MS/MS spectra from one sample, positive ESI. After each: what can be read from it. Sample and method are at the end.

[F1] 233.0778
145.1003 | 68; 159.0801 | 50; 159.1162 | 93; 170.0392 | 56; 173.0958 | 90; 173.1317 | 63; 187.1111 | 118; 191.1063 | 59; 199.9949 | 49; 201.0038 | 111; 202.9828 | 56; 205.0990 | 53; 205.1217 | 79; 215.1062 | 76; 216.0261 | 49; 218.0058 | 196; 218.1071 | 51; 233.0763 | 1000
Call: Tentative composition C11H14NaO4+. Elutes at 8.2 min.

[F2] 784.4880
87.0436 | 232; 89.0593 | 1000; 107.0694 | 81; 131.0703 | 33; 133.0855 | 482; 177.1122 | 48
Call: Fragments: 133.0855 C6H13O3+, 89.0593 C4H9O2+. [M+NH4]+ of C34H70O18, probably HO-PEG17-OH, OCCOCCOCCOCCOCCOCCOCCOCCOCCOCCOCCOCCOCCOCCOCCOCCOCCO. Class: Organooxygen compounds. Elutes at 8.3 min.
Structure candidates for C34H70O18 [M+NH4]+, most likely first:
HO-PEG17-OH, OCCOCCOCCOCCOCCOCCOCCOCCOCCOCCOCCOCCOCCOCCOCCOCCOCCO: 87%
something else: 13%

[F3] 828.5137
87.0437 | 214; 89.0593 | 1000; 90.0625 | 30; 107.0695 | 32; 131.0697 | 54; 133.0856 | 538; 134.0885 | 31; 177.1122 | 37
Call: [M+NH4]+ of C36H74O19, probably OCCOCCOCCOCCOCCOCCOCCOCCOCCOCCOCCOCCOCCOCCOCCOCCOCCOCCO. Class: Organooxygen compounds. Elutes at 8.5 min.
Structure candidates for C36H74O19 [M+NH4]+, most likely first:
OCCOCCOCCOCCOCCOCCOCCOCCOCCOCCOCCOCCOCCOCCOCCOCCOCCOCCO: 70%
something else: 30%

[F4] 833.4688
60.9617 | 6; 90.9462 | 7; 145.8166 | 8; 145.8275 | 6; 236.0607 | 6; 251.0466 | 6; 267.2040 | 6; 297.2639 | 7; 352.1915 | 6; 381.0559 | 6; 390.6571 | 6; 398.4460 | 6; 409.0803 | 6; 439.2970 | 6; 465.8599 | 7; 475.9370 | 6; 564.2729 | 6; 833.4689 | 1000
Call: Tentative composition C36H74NaO19+. This ion alone may not settle the call. Elutes at 8.5 min.

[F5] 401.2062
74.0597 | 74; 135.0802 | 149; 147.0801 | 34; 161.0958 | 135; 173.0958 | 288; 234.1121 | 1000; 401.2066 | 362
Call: Assigned ions: 234.1121 C13H16NO3+, 173.0958 C12H13O+, 161.0958 C11H13O+, 135.0802 C9H11O+, 74.0597 C3H8NO+. Likely formula C22H28N2O5 ([M+H]+, ion C22H29N2O5+). Elutes at 8.5 min.
Structure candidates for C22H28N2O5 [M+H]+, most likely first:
CC(Cc1ccc(OCC2CNC(=O)O2)cc1)NCC(O)COc1ccccc1 (in silico): 20%
something else: 80%

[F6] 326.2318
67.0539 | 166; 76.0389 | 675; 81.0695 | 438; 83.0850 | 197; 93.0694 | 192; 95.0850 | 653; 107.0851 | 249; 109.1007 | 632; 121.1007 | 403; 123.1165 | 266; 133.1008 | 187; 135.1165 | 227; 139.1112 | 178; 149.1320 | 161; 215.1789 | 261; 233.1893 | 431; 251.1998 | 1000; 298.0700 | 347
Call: Losses from the precursor: C2H5NO2 to 251.1998. A weak lead: FA 16:2;O amide of glycine, C18H31NO4, [M+H]+. Elutes at 8.6 min.

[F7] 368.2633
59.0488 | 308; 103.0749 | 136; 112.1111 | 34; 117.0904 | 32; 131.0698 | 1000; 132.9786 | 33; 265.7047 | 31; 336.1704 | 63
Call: Likely formula C17H34O7 ([M+NH4]+, ion C17H38NO7+). Elutes at 8.7 min.

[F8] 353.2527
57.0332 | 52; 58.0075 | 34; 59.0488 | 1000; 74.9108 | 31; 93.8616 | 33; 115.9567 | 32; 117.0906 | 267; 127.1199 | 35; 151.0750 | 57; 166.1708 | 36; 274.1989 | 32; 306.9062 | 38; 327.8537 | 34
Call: Fragments: 151.0750 C9H11O2+, 117.0906 C6H13O2+, 59.0488 C3H7O+, 57.0332 C3H5O+. Likely formula C17H36O7 ([M+H]+, ion C17H37O7+). Class: Organooxygen compounds. Elutes at 8.9 min.
Structure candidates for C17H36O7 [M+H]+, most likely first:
CC(CO)OCC(C)OCC(C)OCC(C)OCC(C)OCCO (in silico): 6%
CC(O)COC(C)COC(C)COC(C)COC(C)COCCO (in silico): 5%
something else: 89%

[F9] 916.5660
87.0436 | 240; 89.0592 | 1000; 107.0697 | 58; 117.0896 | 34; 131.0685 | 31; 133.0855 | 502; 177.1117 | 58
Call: [M+NH4]+ of C40H82O21, probably OCCOCCOCCOCCOCCOCCOCCOCCOCCOCCOCCOCCOCCOCCOCCOCCOCCOCCOCCOCCO. Class: Organooxygen compounds. Elutes at 9.0 min.
Structure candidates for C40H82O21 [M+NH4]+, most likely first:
OCCOCCOCCOCCOCCOCCOCCOCCOCCOCCOCCOCCOCCOCCOCCOCCOCCOCCOCCOCCO: 77%
something else: 23%

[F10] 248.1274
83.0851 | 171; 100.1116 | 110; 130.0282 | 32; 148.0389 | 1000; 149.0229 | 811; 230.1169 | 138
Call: Losses from the precursor: H2O to 230.1169. [M+H]+ of C14H17NO3, probably 2-(cyclohexylcarbamoyl)benzoic acid, O=C(O)c1ccccc1C(=O)NC1CCCCC1. Class: Benzene and substituted derivatives. Elutes at 9.2 min.
Structure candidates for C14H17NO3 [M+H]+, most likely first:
2-(cyclohexylcarbamoyl)benzoic acid, O=C(O)c1ccccc1C(=O)NC1CCCCC1: 76%
something else: 24%

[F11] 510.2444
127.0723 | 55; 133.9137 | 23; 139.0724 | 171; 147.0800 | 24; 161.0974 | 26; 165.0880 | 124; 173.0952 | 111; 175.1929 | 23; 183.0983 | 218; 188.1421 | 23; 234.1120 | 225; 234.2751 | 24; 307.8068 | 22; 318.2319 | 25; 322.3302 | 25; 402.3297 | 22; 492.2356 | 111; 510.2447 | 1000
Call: Tentative composition C25H32N7O5+. Elutes at 9.4 min.
Structure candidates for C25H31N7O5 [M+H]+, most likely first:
CC(C)(c1ccc(OCC(O)CNc2nc(N)nc(N)n2)cc1)c1ccc(OCC2CNC(=O)O2)cc1 (in silico): 19%
something else: 81%

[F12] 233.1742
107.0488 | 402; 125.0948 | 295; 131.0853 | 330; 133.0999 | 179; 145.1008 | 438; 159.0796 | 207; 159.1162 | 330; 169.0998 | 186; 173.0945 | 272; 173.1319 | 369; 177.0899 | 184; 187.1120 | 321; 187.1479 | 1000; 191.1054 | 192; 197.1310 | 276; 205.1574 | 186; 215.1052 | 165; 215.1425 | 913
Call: No confident formula. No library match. Elutes at 9.5 min.

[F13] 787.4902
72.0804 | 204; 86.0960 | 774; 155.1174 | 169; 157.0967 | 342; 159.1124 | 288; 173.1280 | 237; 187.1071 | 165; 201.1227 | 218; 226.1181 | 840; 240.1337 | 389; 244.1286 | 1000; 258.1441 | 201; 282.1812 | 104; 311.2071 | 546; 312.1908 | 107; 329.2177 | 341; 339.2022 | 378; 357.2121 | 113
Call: Likely formula C36H66N8O11 ([M+H]+, ion C36H67N8O11+). Class: Carboxylic acids and derivatives. Elutes at 9.8 min.

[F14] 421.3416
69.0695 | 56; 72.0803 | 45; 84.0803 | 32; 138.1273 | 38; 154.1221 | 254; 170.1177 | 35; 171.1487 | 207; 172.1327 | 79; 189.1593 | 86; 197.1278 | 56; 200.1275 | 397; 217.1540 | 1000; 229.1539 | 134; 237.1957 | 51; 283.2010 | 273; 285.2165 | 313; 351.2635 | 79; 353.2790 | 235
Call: Losses from the precursor: C5H8 to 353.2790. Tentative composition C25H45N2O3+. Elutes at 9.9 min.

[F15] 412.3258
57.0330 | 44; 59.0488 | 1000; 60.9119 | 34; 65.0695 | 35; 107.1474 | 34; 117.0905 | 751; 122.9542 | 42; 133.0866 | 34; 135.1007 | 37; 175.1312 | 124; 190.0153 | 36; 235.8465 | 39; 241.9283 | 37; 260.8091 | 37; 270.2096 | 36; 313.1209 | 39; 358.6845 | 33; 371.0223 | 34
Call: Likely formula C20H42O7 ([M+NH4]+, ion C20H46NO7+). Class: Organooxygen compounds. A better scan would help confirm this. Elutes at 10.1 min.
Structure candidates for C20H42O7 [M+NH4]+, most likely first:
CCOC(C)COC(C)COC(C)COC(C)COC(C)COC(C)CO: 25%
CCOCC(C)OCC(C)OCC(C)OCC(C)OCC(C)OCC(C)O: 25%
something else: 50%

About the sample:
Source given for the study: environmental samples
Acquired on: Q Exactive
Study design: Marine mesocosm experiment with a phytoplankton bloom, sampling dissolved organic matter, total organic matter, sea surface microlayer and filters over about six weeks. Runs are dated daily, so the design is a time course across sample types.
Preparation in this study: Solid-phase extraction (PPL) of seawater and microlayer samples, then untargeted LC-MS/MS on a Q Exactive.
Material: sea surface microlayer
Setting: seaspray mesocosm
Extract: solid-phase extraction (PPL)
Data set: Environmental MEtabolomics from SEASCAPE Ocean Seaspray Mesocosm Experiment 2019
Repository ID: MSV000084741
